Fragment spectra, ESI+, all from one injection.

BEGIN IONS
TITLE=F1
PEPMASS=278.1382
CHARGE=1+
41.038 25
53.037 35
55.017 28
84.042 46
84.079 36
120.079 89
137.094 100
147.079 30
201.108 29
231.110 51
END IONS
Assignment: Small ions: 84.079 C5H10N+, 55.017 C3H3O+, 41.038 C3H5+. Observed at 6.8 min. CE 20.

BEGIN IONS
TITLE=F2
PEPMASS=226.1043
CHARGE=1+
41.038 73 C3H5+
56.050 73
57.032 65 C3H5O+
61.010 79
68.049 62
69.070 100 C5H9+
70.065 98
71.046 68
142.015 76
163.038 63 C9H7O3+ (C2H9NO lost)
END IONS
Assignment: Tentative composition C11H16NO4+. This ion alone may not settle the call. Confidence 0.83. Observed at 6.8 min. CE 20.

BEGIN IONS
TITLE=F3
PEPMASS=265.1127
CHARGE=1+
84.043 79
91.053 57
130.048 100
131.066 88
132.042 51
133.045 50
158.076 68 C5H13NNaO3+
159.061 69 C5H12NaO4+
222.092 51
265.111 91 C11H18N2NaO4+ precursor
END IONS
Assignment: C11H18N2NaO4+; most likely C11H18N2O4 as [M+Na]+. No structure assigned. Class: Carboxylic acids and derivatives. This ion alone may not settle the call. Confidence 0.88. Observed at 6.8 min. CE 20.

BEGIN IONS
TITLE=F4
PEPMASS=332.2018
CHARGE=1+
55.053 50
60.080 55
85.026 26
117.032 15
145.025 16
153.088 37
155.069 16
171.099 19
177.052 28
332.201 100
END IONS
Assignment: Small ions: 60.080 C3H10N+, 55.053 C4H7+. Observed at 6.8 min. CE 20.

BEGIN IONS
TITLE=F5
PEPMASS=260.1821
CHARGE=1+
41.038 38 C3H5+
43.018 15 C2H3O+
44.048 21 C2H6N+
46.066 18 C2H8N+
53.038 21 C4H5+
60.079 26 C3H10N+
71.086 37 C5H11+
85.027 100 C4H5O2+
201.110 36 C10H17O4+ (C3H9N lost)
260.181 19
END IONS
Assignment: Tentative composition C13H26NO4+. Confidence 0.68. Observed at 6.8 min. CE 20.

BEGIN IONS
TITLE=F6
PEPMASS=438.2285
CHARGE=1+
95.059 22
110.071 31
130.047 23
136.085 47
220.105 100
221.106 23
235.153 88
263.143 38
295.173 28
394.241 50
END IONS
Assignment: Precursor loses CO2 to 394.241, C8H13NO5 to 235.153. Observed at 6.8 min. CE 20.

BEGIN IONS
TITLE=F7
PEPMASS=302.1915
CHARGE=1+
43.018 4 C2H3O+
57.032 5 C3H5O+
60.080 32 C3H10N+
81.069 12 C6H9+
99.079 29 C6H11O+
130.064 10 C9H8N+
141.088 5 C8H13O2+
159.091 5
243.119 11 C12H19O5+ (C3H9N lost)
302.192 100 C15H28NO5+ precursor
END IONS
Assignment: C15H28NO5+; most likely C15H27NO5 as [M+H]+. No structure assigned. Confidence 0.77. Observed at 6.8 min. CE 20.

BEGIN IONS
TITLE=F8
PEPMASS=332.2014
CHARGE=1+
41.038 31 C3H5+
43.054 25 C3H7+
55.053 75 C4H7+
60.080 54 C3H10N+
85.026 40
145.025 59
171.098 55
177.052 84 C10H9O3+
273.129 30 C13H21O6+ (C3H9N lost)
332.202 100 C16H30NO6+ precursor
END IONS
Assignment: Likely the lipid CAR 9:1;O2 (C16H29NO6, [M+H]+). This scan alone may not settle the call. Confidence 0.76. Observed at 6.8 min. CE 20.

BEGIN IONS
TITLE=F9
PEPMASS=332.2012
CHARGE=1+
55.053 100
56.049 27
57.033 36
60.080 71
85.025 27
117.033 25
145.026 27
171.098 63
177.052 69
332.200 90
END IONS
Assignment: Small ions: 60.080 C3H10N+, 57.033 C3H5O+, 56.049 C3H6N+, 55.053 C4H7+. Observed at 6.8 min. CE 20.

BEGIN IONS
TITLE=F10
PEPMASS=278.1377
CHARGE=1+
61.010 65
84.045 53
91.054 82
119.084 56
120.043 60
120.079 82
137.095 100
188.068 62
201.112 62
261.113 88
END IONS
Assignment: Precursor loses NH3 to 261.113. Candidate ion formulas, none certain: C15H20NO4+ (score 0.84, explains 86%); C12H24NO4S+ (score 0.16, explains 86%). Under C15H20NO4+: fragments: 261.113 C15H17O4+, 201.112 C10H17O4+, 188.068 C11H10NO2+, 137.095 C9H13O+, 119.084 C9H11+, 91.054 C7H7+. Observed at 6.8 min. CE 20.

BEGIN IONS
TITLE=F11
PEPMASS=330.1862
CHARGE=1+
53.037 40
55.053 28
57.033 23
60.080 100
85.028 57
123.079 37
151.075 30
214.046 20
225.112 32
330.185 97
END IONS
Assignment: Small ions: 60.080 C3H10N+, 57.033 C3H5O+, 55.053 C4H7+. Observed at 6.7 min. CE 20.

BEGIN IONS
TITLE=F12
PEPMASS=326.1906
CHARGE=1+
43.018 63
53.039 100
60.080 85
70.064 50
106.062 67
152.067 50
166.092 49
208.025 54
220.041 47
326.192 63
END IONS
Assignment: Small ions: 70.064 C4H8N+, 60.080 C3H10N+, 53.039 C4H5+, 43.018 C2H3O+. Candidate ion formulas, none certain: C17H28NO5+ (score 0.11, explains 66%). Observed at 6.7 min. CE 20.

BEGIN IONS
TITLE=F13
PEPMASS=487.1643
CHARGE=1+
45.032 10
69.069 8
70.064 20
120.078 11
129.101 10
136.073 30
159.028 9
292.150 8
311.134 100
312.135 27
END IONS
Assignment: Precursor loses C6H8O6 to 311.134. Small ions: 70.064 C4H8N+, 69.069 C5H9+, 45.032 C2H5O+. Candidate ion formulas, none certain: C19H27N4O11+ (score 0.18, explains 88%). Observed at 6.8 min. CE 20.

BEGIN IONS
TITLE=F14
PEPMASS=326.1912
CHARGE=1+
45.033 60 C2H5O+
53.038 54 C4H5+
60.081 100 C3H10N+
61.039 66
70.064 64 C4H8N+
85.027 84 C4H5O2+
105.069 59 C8H9+
134.045 78 C4H8NO4+
147.078 86 C10H11O+
152.069 81 C8H10NO2+
END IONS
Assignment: Tentative composition C17H28NO5+. This spectrum alone may not be enough to confirm it. Confidence 0.58. Observed at 6.7 min. CE 20.

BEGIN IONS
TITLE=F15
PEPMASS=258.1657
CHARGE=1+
53.037 70 C4H5+
55.017 39 C3H3O+
56.049 31 C3H6N+
84.043 31 C4H6NO+
84.079 51 C5H10N+
85.026 100 C4H5O2+
120.079 67 C8H10N+
121.065 35 C8H9O+
123.052 34
144.101 42 C7H14NO2+
END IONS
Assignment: Tentative composition C13H24NO4+. This scan alone may not settle the call. Confidence 0.77. Observed at 6.8 min. CE 20.

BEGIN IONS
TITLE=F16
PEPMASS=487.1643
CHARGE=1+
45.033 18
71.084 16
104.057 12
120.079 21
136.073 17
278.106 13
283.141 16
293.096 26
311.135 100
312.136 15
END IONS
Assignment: Precursor loses C6H8O6 to 311.135. Small ions: 71.084 C5H11+, 45.033 C2H5O+. Observed at 6.8 min. CE 20.

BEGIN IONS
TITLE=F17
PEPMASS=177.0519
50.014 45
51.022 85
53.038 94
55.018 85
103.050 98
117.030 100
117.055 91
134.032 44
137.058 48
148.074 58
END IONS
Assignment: Tentative composition C10H9O3+. This scan alone may not settle the call. Observed at 6.8 min. CE 20.

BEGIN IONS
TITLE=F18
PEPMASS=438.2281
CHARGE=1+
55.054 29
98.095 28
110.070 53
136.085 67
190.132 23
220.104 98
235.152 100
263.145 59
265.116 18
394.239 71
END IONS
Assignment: Precursor loses CO2 to 394.239, C8H13NO5 to 235.152. Small ions: 98.095 C6H12N+, 55.054 C4H7+. Observed at 6.8 min. CE 20.

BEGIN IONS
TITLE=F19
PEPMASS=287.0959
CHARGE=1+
40.960 36
46.064 100 C2H8N+
53.038 39 C4H5+
55.018 39 C3H3O+
85.029 39 C4H5O2+
86.096 70 C5H12N+
117.067 61
131.048 43 C9H7O+
132.099 72
162.053 58
END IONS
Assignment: Tentatively Phenylacetylglutamine, NC(=O)CCC(NC(=O)Cc1ccccc1)C(=O)O or a related isomer (C13H16N2O4, [M+Na]+). This scan alone may not settle the call. Confidence 0.55. Observed at 6.8 min. CE 20.
Structure candidates for C13H16N2O4 [M+Na]+, most likely first: Phenylacetylglutamine, NC(=O)CCC(NC(=O)Cc1ccccc1)C(=O)O: 0.31 | other: 0.69

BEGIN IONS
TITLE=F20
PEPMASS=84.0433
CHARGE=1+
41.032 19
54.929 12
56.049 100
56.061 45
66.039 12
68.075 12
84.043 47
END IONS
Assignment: Composition C4H6NO+; not identified further. This scan alone may not settle the call. Observed at 6.8 min. CE 20.

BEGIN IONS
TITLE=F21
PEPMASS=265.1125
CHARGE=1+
91.054 72 C7H7+
99.079 62 C6H11O+
106.035 58
130.063 100
131.068 55
133.050 55 C5H9O4+
176.087 80
177.088 65
249.121 55
265.112 97 C11H18N2NaO4+ precursor
END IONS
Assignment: C11H18N2NaO4+; most likely C11H18N2O4 as [M+Na]+. No structure assigned. Class: Carboxylic acids and derivatives. This ion alone may not settle the call. Confidence 0.85. Observed at 6.8 min. CE 20.

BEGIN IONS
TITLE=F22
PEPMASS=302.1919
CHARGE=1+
43.017 10 C2H3O+
57.032 7 C3H5O+
60.080 34 C3H10N+
81.069 25 C6H9+
99.079 29 C6H11O+
130.063 12 C9H8N+
144.099 7
159.089 15
243.117 9
302.192 100 C15H28NO5+ precursor
END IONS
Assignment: C15H28NO5+; most likely C15H27NO5 as [M+H]+. No structure assigned. Confidence 0.77. Observed at 6.7 min. CE 20.

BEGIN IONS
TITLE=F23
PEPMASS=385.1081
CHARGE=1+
45.032 69 C2H5O+
69.069 30 C5H9+
103.052 27
119.083 32
131.047 100 C9H7O+
133.099 42 C10H13+
146.058 28
147.042 35 C9H7O2+
149.057 89
209.077 85 C11H13O4+
END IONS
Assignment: Tentative composition C17H21O10+. This ion alone may not settle the call. Confidence 0.69. Observed at 6.7 min. CE 20.

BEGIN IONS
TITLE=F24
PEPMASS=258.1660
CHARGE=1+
41.038 52 C3H5+
43.054 36 C3H7+
53.038 18 C4H5+
55.053 21 C4H7+
58.066 19 C3H8N+
60.079 29 C3H10N+
85.028 100 C4H5O2+
121.063 31 C8H9O+
128.049 23 C9H6N+
199.091 31
END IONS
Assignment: Tentative composition C13H24NO4+. Confidence 0.58. Observed at 6.8 min. CE 20.

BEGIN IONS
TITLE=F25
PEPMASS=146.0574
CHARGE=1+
42.010 13
44.978 29
51.022 52 C4H3+ (C5H5NO lost)
54.033 24 C3H4N+ (C6H4O lost)
65.037 25 C5H5+ (C4H3NO lost)
91.053 37 C7H7+ (C2HNO lost)
105.042 12
118.063 28 C8H8N+ (CO lost)
128.050 8 C9H6N+ (H2O lost)
146.058 100 C9H8NO+ precursor
END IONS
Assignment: Tentative composition C9H8NO+. This scan alone may not settle the call. Confidence 0.88. Observed at 6.8 min. CE 20.

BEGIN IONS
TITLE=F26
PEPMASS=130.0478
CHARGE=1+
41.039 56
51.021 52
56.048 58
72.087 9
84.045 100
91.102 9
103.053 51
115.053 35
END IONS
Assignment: Precursor loses C2H2O3 to 56.048. Small ions: 56.048 C3H6N+. Observed at 6.8 min. CE 20.

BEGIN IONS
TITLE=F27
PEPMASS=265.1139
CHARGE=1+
83.059 6 C4H7N2+
84.043 18 C4H6NO+
91.053 25 C7H7+ benzyl/tropylium
129.063 8
130.048 100 C5H8NO3+
131.052 6
131.068 5 C6H11O3+
136.073 11 C8H10NO+
147.074 7
158.077 7
END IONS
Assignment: [M+H]+ of C13H16N2O4, probably Phenylacetylglutamine, NC(=O)CCC(NC(=O)Cc1ccccc1)C(=O)O. Class: Carboxylic acids and derivatives. Confidence 0.88. Observed at 6.8 min. CE 20.
Structure candidates for C13H16N2O4 [M+H]+, most likely first: Phenylacetylglutamine, NC(=O)CCC(NC(=O)Cc1ccccc1)C(=O)O: 0.88 | other: 0.12

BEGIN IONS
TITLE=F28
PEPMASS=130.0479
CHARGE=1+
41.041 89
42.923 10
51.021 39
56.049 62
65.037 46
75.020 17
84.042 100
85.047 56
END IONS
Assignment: Composition C5H8NO3+; not identified further. This scan alone may not settle the call. Some main peaks are unassigned, so the spectrum may be mixed. Observed at 6.8 min. CE 20.

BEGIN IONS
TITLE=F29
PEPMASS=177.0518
43.022 14
52.031 100
68.995 44 C3HO2+
89.036 66 C7H5+ (C3H4O3 lost)
91.039 19
104.058 50
105.032 59 C7H5O+ (C3H4O2 lost)
107.059 61
117.034 62 C8H5O+ (C2H4O2 lost)
135.042 67 C8H7O2+ (C2H2O lost)
END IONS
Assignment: Tentative composition C10H9O3+. This scan alone may not settle the call. Confidence 0.76. Observed at 6.8 min. CE 20.

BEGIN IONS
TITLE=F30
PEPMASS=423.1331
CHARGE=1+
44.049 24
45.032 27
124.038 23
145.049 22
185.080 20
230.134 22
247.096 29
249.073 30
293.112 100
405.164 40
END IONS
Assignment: Small ions: 45.032 C2H5O+, 44.049 C2H6N+. Observed at 6.7 min. CE 20.

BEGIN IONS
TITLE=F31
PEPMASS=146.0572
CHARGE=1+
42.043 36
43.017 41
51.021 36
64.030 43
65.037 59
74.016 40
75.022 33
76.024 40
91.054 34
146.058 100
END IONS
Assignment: Small ions: 43.017 C2H3O+. Observed at 6.8 min. CE 20.

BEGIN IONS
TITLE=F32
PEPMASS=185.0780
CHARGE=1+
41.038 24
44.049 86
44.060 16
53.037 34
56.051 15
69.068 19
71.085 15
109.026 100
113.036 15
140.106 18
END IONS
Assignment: Precursor loses C5H8O4 to 53.037, C2H8NO4P to 44.060. Small ions: 71.085 C5H11+, 69.068 C5H9+, 56.051 C3H6N+, 44.049 C2H6N+, 41.038 C3H5+. Observed at 6.8 min. CE 20.

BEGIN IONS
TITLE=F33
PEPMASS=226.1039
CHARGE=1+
41.038 100 C3H5+
43.018 57 C2H3O+
45.033 44 C2H5O+
55.014 31
68.047 32
71.047 69 C4H7O+
84.042 41 C4H6NO+
132.067 30 C5H10NO3+ (C6H6O lost)
162.099 30
179.115 45
END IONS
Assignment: C11H16NO4+; most likely C11H15NO4 as [M+H]+. No structure assigned. This scan alone may not settle the call. Confidence 0.77. Observed at 6.8 min. CE 20.
Structure candidates for C11H15NO4 [M+H]+, most likely first: CC(C)(C)C1OC(=O)C2(C=O)CCC(=O)N12: 0.23 | CC=CC=CC(=O)N1CC(O)CC1C(=O)O: 0.06 | other: 0.71

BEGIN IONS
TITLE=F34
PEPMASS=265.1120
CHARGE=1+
43.017 52 C2H3O+
45.033 32 C2H5O+
56.058 25
130.048 56
146.060 27 C9H8NO+
157.075 29 C10H9N2+
169.074 27
176.091 33 C7H14NO4+ (C4H4NNa lost)
248.088 28 C11H15NNaO4+ (NH3 lost)
265.114 100 C11H18N2NaO4+ precursor
END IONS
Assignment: C11H18N2NaO4+; most likely C11H18N2O4 as [M+Na]+. No structure assigned. Class: Carboxylic acids and derivatives. This ion alone may not settle the call. Confidence 0.88. Observed at 6.8 min. CE 20.

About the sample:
Source: Homo sapiens
Mass spectrometer: Bruker TIMS tof MS
Study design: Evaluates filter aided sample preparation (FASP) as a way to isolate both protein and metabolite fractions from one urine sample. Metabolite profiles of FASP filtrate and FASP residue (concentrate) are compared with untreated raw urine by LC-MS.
This injection: material: urine; extract: untreated raw urine; chromatography: Reversed phase; Bruker Intensity Solo 1.8 C18-2 (2.1 × 100 mm 1.8 μm 90 Å); sample source: Urine; factor: Metabolite peak Area
Study: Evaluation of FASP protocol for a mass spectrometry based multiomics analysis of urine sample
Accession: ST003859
